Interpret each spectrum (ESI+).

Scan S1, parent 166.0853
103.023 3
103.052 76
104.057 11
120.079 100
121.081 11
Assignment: Ion formula probably C9H12NO2+. This scan alone may not settle the call. Elutes at 0.6 min.

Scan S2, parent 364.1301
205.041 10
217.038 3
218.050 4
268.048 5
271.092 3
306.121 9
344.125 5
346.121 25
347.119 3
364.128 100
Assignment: Ion formula probably C17H19FN3O5+. This scan alone may not settle the call. Elutes at 2.9 min.

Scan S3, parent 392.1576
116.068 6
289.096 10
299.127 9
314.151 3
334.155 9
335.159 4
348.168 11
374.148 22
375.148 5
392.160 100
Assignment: Losses from the precursor: H2O to 374.148, CO2 to 348.168. Elutes at 2.9 min.

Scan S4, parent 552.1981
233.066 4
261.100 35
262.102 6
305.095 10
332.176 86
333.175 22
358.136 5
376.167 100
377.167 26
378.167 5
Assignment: Ion formula probably C25H31FN3O10+. Likely class: Quinolines and derivatives. Estimated probability 0.70. Elutes at 2.9 min.
Peak formulas, by exact mass: 261.100: C17H13N2O+; 305.095: C11H17N2O8+; 333.175: C22H22FN2+
Structure candidates for C25H30FN3O10 [M+H]+, most likely first: 0.13 CCN1CCN(c2c(F)cc3c(=O)c(C(=O)OC4OC(C(=O)O)C(O)C(O)C4O)cn4c3c2OCC4C)CC1 (in silico); 0.87 something else

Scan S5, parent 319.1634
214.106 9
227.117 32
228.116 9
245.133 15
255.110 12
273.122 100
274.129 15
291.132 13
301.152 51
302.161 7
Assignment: Likely formula C17H22N2O4 ([M+H]+, ion C17H23N2O4+). Estimated probability 0.87. Elutes at 3.1 min.
Peak formulas, by exact mass: 214.106: C10H16NO4+; 227.117: C14H15N2O+ (loss of C3H8O3); 273.122: C15H17N2O3+ (loss of C2H6O); 274.129: C15H18N2O3+•; 291.132: C15H19N2O4+ (loss of C2H4); 301.152: C17H21N2O3+ (loss of H2O)

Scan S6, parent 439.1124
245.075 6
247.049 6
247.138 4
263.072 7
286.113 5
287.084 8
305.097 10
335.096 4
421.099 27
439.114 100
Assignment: Formula candidates: C20H18F3N2O6+ 0.21; C14H23N4O10S+ 0.20. Elutes at 3.1 min.

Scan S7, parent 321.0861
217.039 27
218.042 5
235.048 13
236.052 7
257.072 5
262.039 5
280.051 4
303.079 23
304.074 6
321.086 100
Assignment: Likely metal adduct ion. Estimated probability 0.70. Elutes at 3.5 min.

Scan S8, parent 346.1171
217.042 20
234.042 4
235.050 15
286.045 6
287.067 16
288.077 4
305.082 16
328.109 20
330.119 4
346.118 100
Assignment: Ion formula probably C20H16N3O3+. Elutes at 3.6 min.

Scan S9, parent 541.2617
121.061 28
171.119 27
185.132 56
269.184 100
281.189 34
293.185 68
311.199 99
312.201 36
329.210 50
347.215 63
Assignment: Composition C27H41O11+; not identified further. This scan alone may not settle the call. Some main peaks are unassigned, so the spectrum may be mixed. Elutes at 3.7 min.

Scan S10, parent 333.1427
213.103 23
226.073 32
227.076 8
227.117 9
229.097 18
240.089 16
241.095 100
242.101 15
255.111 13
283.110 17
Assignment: Ion formula probably C17H21N2O5+. This ion alone may not settle the call. Estimated probability 0.62. Elutes at 3.7 min.
Peak formulas, by exact mass: 213.103: C13H13N2O+; 226.073: C13H10N2O2+•; 227.117: C14H15N2O+; 229.097: C13H13N2O2+; 240.089: C14H12N2O2+•; 241.095: C14H13N2O2+ (loss of C3H8O3); 255.111: C15H15N2O2+ (loss of C2H6O3)

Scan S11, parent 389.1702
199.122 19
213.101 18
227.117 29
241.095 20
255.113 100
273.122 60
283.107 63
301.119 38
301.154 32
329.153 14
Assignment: Ion formula probably C20H25N2O6+. Estimated probability 0.80. Elutes at 3.8 min.
Peak formulas, by exact mass: 199.122: C13H15N2+; 213.101: C13H13N2O+; 227.117: C14H15N2O+; 241.095: C14H13N2O2+; 255.113: C15H15N2O2+; 273.122: C15H17N2O3+; 283.107: C16H15N2O3+; 301.119: C16H17N2O4+ (loss of C4H8O2); 301.154: C17H21N2O3+ (loss of C3H4O3)

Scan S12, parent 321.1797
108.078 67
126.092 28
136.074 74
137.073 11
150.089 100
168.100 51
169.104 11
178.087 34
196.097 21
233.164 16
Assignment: Ion formula probably C17H25N2O4+. This scan alone may not settle the call. Elutes at 3.8 min.

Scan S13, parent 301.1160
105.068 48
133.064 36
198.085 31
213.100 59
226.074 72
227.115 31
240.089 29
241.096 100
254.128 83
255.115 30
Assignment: Ion formula probably C16H17N2O4+. This scan alone may not settle the call. Elutes at 4.0 min.

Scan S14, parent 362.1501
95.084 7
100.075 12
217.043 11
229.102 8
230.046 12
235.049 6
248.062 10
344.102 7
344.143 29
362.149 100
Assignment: Fragments with one fitting formula: 95.084 C7H11+. Elutes at 4.0 min.

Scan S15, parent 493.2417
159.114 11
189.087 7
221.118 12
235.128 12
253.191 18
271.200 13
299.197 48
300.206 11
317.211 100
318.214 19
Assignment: Ion formula probably C26H37O9+. This scan alone may not settle the call. Elutes at 4.1 min.

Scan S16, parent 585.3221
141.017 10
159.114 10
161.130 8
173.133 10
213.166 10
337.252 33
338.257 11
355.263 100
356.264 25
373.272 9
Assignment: Ion formula probably C30H49O11+. This scan alone may not settle the call. Estimated probability 0.72. Elutes at 4.4 min.
Peak formulas, by exact mass: 141.017: C6H5O4+; 173.133: C13H17+; 355.263: C24H35O2+; 373.272: C24H37O3+

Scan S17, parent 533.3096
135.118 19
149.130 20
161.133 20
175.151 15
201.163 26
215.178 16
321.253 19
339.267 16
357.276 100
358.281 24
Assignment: Ion formula probably C27H49O8S+. This scan alone may not settle the call. Estimated probability 0.70. Elutes at 4.6 min.
Peak formulas, by exact mass: 161.133: C12H17+; 175.151: C10H23S+; 201.163: C15H21+; 215.178: C16H23+; 339.267: C24H35O+; 357.276: C24H37O2+

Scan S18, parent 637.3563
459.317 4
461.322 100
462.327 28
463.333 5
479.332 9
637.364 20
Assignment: Ion formula probably C32H54NaO11+. This ion alone may not settle the call. Estimated probability 0.52. Elutes at 4.6 min.
Peak formulas, by exact mass: 461.322: C26H46NaO5+; 479.332: C26H48NaO6+

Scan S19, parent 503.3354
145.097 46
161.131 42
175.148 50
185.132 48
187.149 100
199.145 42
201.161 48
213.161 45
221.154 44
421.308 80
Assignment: Ion formula probably C30H47O6+. This ion alone may not settle the call. Elutes at 4.6 min.

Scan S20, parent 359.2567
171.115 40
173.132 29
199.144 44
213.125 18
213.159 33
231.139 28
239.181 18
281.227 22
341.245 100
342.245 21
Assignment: Composition C23H35O3+; not identified further. This ion alone may not settle the call. Some main peaks are unassigned, so the spectrum may be mixed. Elutes at 4.6 min.

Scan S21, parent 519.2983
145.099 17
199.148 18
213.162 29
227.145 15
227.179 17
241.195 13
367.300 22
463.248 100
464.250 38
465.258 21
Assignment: Ion formula probably C26H47O8S+. Elutes at 4.6 min.

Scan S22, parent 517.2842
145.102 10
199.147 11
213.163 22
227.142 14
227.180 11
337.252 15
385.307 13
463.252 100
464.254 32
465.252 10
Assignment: [M+H]+ of C26H44O8S; best candidate, uncertain: CC(CCC(=O)OCCS(=O)(=O)O)C1CCC2C3C(O)CC4CC(O)CCC4(C)C3CC(O)C12C. Likely class: Steroids and steroid derivatives. Estimated probability 0.60. Elutes at 4.7 min.
Peak formulas, by exact mass: 199.147: C15H19+; 213.163: C16H21+; 227.142: C16H19O+; 227.180: C17H23+; 337.252: C24H33O+; 463.252: C26H39O5S+ (loss of 3 H2O); 465.252: C22H41O8S+ (loss of C4H4)
Structure candidates for C26H44O8S [M+H]+, most likely first: 0.60 CC(CCC(=O)OCCS(=O)(=O)O)C1CCC2C3C(O)CC4CC(O)CCC4(C)C3CC(O)C12C; 0.40 something else

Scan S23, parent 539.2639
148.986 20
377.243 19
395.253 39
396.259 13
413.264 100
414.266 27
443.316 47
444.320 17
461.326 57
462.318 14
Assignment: Ion formula probably C26H44NaO8S+. This scan alone may not settle the call. Elutes at 4.7 min.

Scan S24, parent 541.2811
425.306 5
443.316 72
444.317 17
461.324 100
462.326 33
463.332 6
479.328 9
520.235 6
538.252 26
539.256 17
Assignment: [M+Na]+ of C26H46O8S; probably CC(CCC(CCO)OS(=O)(=O)O)C1CCC2C3C(O)CC4CC(O)CCC4(C)C3CC(O)C12C or a near isomer. Elutes at 4.7 min.

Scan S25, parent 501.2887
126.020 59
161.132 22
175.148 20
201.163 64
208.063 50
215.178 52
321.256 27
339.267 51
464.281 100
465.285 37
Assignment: Ion formula probably C26H45O7S+. This ion alone may not settle the call. Elutes at 4.7 min.

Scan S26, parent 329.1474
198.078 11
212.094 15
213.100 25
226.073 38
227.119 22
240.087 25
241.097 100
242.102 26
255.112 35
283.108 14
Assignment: Likely formula C18H20N2O4 ([M+H]+, ion C18H21N2O4+). Estimated probability 0.88. Elutes at 4.7 min.
Peak formulas, by exact mass: 198.078: C12H10N2O+•; 212.094: C13H12N2O+•; 213.100: C10H15NO4+•; 226.073: C13H10N2O2+•; 240.087: C14H12N2O2+•; 241.097: C14H13N2O2+ (loss of C4H8O2); 255.112: C15H15N2O2+ (loss of C3H6O2); 283.108: C16H15N2O3+ (loss of C2H6O)

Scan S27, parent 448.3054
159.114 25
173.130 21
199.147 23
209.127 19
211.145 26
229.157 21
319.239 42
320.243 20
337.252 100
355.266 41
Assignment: Composition C26H42NO5+; not identified further. This scan alone may not settle the call. Elutes at 4.8 min.

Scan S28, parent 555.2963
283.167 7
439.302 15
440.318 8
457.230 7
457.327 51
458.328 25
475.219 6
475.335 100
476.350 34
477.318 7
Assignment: Likely formula C27H48O8S ([M+Na]+, ion C27H48NaO8S+). Elutes at 4.9 min.

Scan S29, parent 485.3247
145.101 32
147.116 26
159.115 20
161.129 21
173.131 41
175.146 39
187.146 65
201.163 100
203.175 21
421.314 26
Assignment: Ion formula probably C28H46NaO5+. This ion alone may not settle the call. Estimated probability 0.58. Elutes at 5.0 min.
Peak formulas, by exact mass: 145.101: C11H13+; 147.116: C11H15+; 173.131: C13H17+; 201.163: C15H21+

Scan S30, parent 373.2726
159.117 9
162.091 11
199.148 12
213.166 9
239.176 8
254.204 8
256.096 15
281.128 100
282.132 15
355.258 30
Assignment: Composition C24H37O3+; not identified further. Some main peaks are unassigned, so the spectrum may be mixed. Elutes at 5.0 min.

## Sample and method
Source given for the study: animalia
Mass spectrometer: maXis
Preparation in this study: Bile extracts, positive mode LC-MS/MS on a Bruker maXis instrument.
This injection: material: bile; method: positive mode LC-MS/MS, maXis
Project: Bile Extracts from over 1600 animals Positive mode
